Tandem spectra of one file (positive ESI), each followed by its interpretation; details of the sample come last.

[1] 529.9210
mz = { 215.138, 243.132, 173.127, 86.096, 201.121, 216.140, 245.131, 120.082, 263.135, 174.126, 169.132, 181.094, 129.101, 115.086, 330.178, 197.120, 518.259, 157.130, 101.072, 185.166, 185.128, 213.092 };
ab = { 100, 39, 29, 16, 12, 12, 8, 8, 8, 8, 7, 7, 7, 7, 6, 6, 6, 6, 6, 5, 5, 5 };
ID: Low-mass fragments fit 174.126 C12H16N+, 115.086 C5H11N2O+, 86.096 C5H12N+. Possible markers: 86.096 (leucine or isoleucine immonium). tR 3.5 min.

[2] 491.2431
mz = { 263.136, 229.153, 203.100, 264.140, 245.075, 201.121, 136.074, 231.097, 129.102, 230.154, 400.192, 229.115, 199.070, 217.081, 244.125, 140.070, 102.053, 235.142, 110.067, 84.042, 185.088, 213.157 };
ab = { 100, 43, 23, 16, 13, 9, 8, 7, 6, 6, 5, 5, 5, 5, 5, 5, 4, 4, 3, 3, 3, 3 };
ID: Likely formula C24H34N4O7 ([M+H]+, ion C24H35N4O7+). tR 3.5 min.
Possible structures for C24H34N4O7 [M+H]+ (probability): 11% CC(C)C(NC(=O)C(N)CCC(=O)O)C(=O)N1CCCC1C(=O)NC(Cc1ccccc1)C(=O)O (in silico) | 10% CCC(C)C(NC(=O)C(N)CC(=O)O)C(=O)N1CCCC1C(=O)NC(Cc1ccccc1)C(=O)O | 79% other
Fragment ions: 102.053: C4H8NO2+ | 129.102: C6H13N2O+ | 136.074: C8H10NO+ | 140.070: C7H10NO2+ | 199.070: C8H11N2O4+ | 201.121: C9H17N2O3+ | 203.100: C8H15N2O4+ | 217.081: C8H13N2O5+ | 229.115: C10H17N2O4+ | 229.153: C11H21N2O3+ | 244.125: C10H18N3O4+ | 245.075: C9H13N2O6+ | 263.136: C14H19N2O3+

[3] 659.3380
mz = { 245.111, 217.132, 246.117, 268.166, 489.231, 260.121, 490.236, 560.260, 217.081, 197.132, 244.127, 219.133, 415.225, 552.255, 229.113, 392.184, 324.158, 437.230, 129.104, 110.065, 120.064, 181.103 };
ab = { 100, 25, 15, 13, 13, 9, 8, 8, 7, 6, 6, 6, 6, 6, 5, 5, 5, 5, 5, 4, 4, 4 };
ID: Likely CC(NC(=O)C(N)C(C)C)C(=O)N1CCCC1C(=O)NC(Cc1ccccc1)C(=O)N1CCCC1C(=O)NC(CCC(=O)O)C(=O)O or a close isomer (C32H46N6O9, [M+H]+). tR 3.5 min.
Possible structures for C32H46N6O9 [M+H]+ (probability): 75% CC(NC(=O)C(N)C(C)C)C(=O)N1CCCC1C(=O)NC(Cc1ccccc1)C(=O)N1CCCC1C(=O)NC(CCC(=O)O)C(=O)O | 25% other
Fragment ions: 120.064: C4H10NO3+ | 217.132: C13H17N2O+ | 229.113: C5H17N4O6+ | 244.127: C10H18N3O4+ | 260.121: C10H18N3O5+ | 268.166: C18H22NO+ | 324.158: C20H22NO3+ | 392.184: C24H26NO4+ | 490.236: C26H36NO8+

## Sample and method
Organism: Mus musculus
Instrument: maXis
Study design: Fecal cultures were incubated with microbially conjugated bile acids (amino acid conjugates of Gly, Ile, Leu, Phe, Tyr) at three concentrations. Blanks, extraction blanks, no-sample wells and unexposed fecal samples serve as controls.
Preparation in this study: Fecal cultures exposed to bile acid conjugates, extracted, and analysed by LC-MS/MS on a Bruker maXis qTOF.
Method: LC-MS maXis
Material: fecal culture
Dose: 5 uM
Treatment: Gly-conjugated bile acid
Dataset: Fecul Cultures with Microbially Conjugated Bile Acids
Accession: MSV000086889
